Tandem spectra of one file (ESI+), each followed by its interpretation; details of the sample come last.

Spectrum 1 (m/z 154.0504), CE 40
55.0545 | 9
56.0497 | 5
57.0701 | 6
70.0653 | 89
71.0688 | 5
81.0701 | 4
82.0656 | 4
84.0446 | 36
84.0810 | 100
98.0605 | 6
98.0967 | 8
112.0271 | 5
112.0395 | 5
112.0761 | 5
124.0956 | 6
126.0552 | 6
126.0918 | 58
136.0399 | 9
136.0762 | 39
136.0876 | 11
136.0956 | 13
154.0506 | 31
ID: Ion C7H8NO3+, likely [M+H]+ of C7H7NO3; structure open.

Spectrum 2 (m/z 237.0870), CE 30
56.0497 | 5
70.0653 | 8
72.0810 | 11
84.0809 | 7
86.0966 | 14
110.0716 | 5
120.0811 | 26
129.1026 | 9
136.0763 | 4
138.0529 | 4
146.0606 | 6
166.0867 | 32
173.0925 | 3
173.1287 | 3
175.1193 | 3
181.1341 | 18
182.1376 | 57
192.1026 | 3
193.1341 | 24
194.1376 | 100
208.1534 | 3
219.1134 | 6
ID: The ion is C11H13N2O4+. This scan alone may not settle the call.

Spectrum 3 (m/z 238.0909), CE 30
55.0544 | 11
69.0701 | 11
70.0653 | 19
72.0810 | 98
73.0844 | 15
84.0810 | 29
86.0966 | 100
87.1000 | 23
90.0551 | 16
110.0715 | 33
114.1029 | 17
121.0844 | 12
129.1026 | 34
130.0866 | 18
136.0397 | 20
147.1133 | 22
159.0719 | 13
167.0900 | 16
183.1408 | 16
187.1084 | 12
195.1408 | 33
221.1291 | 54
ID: By mass alone: 130.0866 C6H12NO2+, 114.1029 C5H12N3+, 110.0715 C5H8N3+, 90.0551 C3H8NO2+, 86.0966 C5H12N+, 84.0810 C5H10N+, 72.0810 C4H10N+, 70.0653 C4H8N+, 69.0701 C5H9+, 55.0544 C4H7+. Possible markers: 110.0715 (histidine immonium), 86.0966 (leucine or isoleucine immonium), 84.0810 (lysine or pipecolate immonium). No formula scored well. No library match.

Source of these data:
Sample origin: Bacteroides uniformis
MS platform: Thermo Orbitrap Exploris 480
Preparation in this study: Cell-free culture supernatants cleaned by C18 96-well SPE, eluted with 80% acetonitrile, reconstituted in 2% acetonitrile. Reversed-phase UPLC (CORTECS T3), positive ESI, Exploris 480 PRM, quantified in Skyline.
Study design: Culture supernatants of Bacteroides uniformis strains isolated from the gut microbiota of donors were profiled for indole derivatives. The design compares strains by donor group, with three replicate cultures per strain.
Medium: tryptic soy broth
Material: culture supernatant
Strain: strain D3
Run details: condition: Control
Study: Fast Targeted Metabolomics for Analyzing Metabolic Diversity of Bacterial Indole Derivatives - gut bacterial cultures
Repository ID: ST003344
